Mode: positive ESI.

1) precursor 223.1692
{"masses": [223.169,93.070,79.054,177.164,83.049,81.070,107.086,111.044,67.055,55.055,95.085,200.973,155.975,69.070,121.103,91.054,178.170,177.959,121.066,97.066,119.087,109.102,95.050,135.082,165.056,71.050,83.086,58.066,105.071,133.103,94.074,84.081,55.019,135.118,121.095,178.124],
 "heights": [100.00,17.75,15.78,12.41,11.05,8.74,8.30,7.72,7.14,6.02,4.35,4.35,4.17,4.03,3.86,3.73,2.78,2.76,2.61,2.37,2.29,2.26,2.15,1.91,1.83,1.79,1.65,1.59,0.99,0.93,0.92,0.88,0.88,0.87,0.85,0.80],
 "ann": ["C14H23O2+ (precursor)","C7H9+","C6H7+","C13H21+ (loss of CH2O2)","C5H7O+","C6H9+","C8H11+","C6H7O2+","C5H7+","C4H7+","C7H11+","","","C5H9+","","C7H7+","","","","C6H9O+","C9H11+","C8H13+","C6H7O+","","","C4H7O+","C6H11+","","C8H9+","C10H13+ (loss of C4H10O2)","","","C3H3O+","C10H15+ (loss of C4H8O2)","",""]}
ID: Ion C14H23O2+, likely [M+H]+ of C14H22O2; structure open. Estimated probability 0.73. RT 3.6 min.

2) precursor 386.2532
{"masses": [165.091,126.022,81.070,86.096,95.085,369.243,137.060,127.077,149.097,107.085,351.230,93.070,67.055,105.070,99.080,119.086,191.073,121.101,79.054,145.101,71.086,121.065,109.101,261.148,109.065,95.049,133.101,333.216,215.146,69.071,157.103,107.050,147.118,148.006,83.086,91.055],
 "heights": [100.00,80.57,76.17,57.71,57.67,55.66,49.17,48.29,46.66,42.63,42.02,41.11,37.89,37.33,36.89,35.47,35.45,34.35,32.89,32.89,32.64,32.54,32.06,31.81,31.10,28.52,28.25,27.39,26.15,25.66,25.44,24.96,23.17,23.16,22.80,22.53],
 "ann": ["C10H13O2+","","C6H9+","","C7H11+","","C8H9O2+","","C10H13O+","C8H11+","","C7H9+","C5H7+","C8H9+","C6H11O+","C9H11+","","C9H13+","C6H7+","C11H13+","C5H11+","C8H9O+","C8H13+","","C7H9O+","C6H7O+","C10H13+","","","C5H9+","","C7H7O+","","","C6H11+","C7H7+"]}
ID: Ion formula probably C20H36NO6+. Estimated probability 0.53. RT 3.6 min.

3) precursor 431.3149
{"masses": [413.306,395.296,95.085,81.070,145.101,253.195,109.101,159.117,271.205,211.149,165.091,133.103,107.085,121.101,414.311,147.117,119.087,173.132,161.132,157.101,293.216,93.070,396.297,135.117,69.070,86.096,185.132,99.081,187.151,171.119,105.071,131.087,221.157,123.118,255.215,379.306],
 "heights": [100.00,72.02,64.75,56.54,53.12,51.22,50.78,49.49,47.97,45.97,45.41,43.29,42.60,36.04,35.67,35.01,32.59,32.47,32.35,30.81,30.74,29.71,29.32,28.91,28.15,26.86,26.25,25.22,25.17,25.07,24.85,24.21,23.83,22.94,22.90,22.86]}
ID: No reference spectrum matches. Formula: undetermined. Losses from the precursor: H2O to 413.306, 2 H2O to 395.296. Low-mass fragments fit 161.132 C12H17+, 159.117 C12H15+, 157.101 C12H13+, 147.117 C11H15+, 145.101 C11H13+, 135.117 C10H15+, 121.101 C9H13+, 109.101 C8H13+, 107.085 C8H11+, 105.071 C8H9+, 99.081 C6H11O+, 95.085 C7H11+, 93.070 C7H9+, 86.096 C5H12N+, 81.070 C6H9+, 69.070 C5H9+. Often a marker: 86.096 (leucine or isoleucine immonium); isomers are possible. RT 3.6 min.

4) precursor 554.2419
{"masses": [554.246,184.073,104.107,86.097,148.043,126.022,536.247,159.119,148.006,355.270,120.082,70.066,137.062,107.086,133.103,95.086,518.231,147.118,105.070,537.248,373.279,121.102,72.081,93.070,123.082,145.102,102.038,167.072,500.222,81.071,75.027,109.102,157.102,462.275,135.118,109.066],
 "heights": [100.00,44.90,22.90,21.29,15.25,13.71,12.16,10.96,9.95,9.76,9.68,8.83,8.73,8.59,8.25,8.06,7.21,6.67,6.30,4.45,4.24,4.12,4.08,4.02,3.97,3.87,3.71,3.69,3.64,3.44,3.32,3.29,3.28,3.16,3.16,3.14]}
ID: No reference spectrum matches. Formula: undetermined. Low-mass fragments fit 157.102 C12H13+, 147.118 C11H15+, 145.102 C11H13+, 121.102 C9H13+, 120.082 C8H10N+, 109.102 C8H13+, 109.066 C7H9O+, 107.086 C8H11+, 105.070 C8H9+, 104.107 C5H14NO+, 95.086 C7H11+, 93.070 C7H9+, 86.097 C5H12N+, 81.071 C6H9+, 72.081 C4H10N+, 70.066 C4H8N+. Often a marker: 120.082 (phenylalanine immonium), 104.107 (choline), 70.066 (proline immonium); isomers are possible. RT 3.6 min.

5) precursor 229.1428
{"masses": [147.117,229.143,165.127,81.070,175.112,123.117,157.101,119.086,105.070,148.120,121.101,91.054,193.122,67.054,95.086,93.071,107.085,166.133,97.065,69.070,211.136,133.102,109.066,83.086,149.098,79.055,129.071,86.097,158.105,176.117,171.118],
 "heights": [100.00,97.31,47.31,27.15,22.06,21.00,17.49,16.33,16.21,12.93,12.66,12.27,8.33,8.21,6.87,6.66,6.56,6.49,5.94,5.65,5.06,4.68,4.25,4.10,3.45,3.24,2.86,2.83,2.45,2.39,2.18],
 "ann": ["C11H15+ (loss of CH6O4)","C12H21O4+ (precursor)","C11H17O+ (loss of CH2O2 + H2O)","C6H9+","C12H15O+ (loss of 3 H2O)","C9H15+","C12H13+ (loss of H8O4)","C9H11+","C8H9+","","C9H13+","C7H7+","C12H17O2+ (loss of 2 H2O)","C5H7+","C7H11+","C7H9+","C8H11+","","C6H9O+","C5H9+","","C10H13+ (loss of C2H8O4)","C7H9O+","C6H11+","","","","","","",""]}
ID: Likely the lipid FA 12:2;O2 (C12H20O4, [M+H]+). Estimated probability 0.77. RT 3.6 min.

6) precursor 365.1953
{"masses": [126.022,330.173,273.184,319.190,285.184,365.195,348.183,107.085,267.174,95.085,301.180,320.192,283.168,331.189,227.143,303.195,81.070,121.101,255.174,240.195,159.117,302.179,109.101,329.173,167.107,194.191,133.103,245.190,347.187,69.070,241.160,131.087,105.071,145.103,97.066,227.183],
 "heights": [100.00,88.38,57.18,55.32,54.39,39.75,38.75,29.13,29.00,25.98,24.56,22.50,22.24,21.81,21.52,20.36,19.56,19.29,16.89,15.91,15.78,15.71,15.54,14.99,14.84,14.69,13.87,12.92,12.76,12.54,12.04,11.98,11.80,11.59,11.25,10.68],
 "ann": ["","","C18H25O2+ (loss of C2H4O4)","C19H27O4+ (loss of CH2O2)","C19H25O2+ (loss of CH4O4)","C20H29O6+ (precursor)","","C8H11+","C19H23O+ (loss of CH6O5)","C7H11+","C19H25O3+ (loss of CH2O2 + H2O)","","C19H23O2+ (loss of CH6O4)","","C16H19O+","C19H27O3+ (loss of CH2O3)","C6H9+","C9H13+","C18H23O+","","C12H15+","","C8H13+","C20H25O4+ (loss of 2 H2O)","C10H15O2+","","","C17H25O+","C20H27O5+ (loss of H2O)","C5H9+","C17H21O+","","C8H9+","","C6H9O+",""]}
ID: Ion formula probably C20H29O6+. Estimated probability 0.58. RT 3.6 min.

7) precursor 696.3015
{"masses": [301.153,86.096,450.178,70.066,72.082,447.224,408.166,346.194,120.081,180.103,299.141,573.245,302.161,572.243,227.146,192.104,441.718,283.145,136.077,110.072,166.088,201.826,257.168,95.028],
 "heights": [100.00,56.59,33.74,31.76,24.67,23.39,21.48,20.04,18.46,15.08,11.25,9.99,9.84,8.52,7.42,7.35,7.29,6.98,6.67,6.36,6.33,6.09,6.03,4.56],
 "ann": ["","C5H12N+","","C4H8N+","C4H10N+","","","","C8H10N+","C10H14NO2+","","","","","C13H23OS+","","","","C8H10NO+","C5H8N3+","C9H12NO2+","","C13H25N2OS+",""]}
ID: Ion C35H46N5O8S+, likely [M+H]+ of C35H45N5O8S; structure open. Class: Tetrapyrroles and derivatives. A better scan would help confirm this. Estimated probability 0.71. RT 3.6 min.

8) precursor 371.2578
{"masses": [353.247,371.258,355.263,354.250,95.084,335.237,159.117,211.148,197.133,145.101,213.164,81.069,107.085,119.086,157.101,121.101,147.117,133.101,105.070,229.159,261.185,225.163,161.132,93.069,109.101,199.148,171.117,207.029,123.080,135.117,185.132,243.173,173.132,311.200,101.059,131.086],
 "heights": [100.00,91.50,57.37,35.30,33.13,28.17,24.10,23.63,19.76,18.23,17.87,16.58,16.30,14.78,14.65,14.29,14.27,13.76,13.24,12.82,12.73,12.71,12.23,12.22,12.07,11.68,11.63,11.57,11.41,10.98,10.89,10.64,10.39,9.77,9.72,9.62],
 "ann": ["C24H33O2+ (loss of H2O)","C24H35O3+ (precursor)","","","C7H11+","C24H31O+ (loss of 2 H2O)","C12H15+","C16H19+","C15H17+","C11H13+","C16H21+","C6H9+","C8H11+","C9H11+","C12H13+","C9H13+","C11H15+","C10H13+","C8H9+","C16H21O+","C17H25O2+","C17H21+","C12H17+","C7H9+","C8H13+","C15H19+","C13H15+","","C8H11O+","C10H15+","C14H17+","C17H23O+","C13H17+","C21H27O2+ (loss of C3H8O)","C5H9O2+","C10H11+"]}
ID: Ion C24H35O3+, likely [M+H-2H2O]+ of C24H38O5; structure open. Estimated probability 0.86. RT 3.6 min.
Possible structures for C24H38O5 [M+H-2H2O]+ (probability): 0.17 3-Dehydrocholic acid, CC(CCC(=O)O)C1CCC2C3C(O)CC4CC(=O)CCC4(C)C3CC(O)C12C | 0.83 other

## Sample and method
Organism or sample type: Mus musculus
Acquired on: Q-Exactive
Study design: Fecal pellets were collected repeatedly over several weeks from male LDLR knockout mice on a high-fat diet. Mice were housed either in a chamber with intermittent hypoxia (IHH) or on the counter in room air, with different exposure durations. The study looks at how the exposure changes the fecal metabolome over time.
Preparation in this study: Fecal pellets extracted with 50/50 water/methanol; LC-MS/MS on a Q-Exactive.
Time: collection 12
Genotype: LDLR knockout
Medium: high-fat diet
Setting: In chamber
Material: feces
Latitude and longitude as deposited: 32.84 N, 117.26 W
Dose: 8 weeks
Cage: 1
Extract: 50/50 water/methanol
Treatment: intermittent hypoxia (IHH)
Title: Mouse Fecal Metabolites
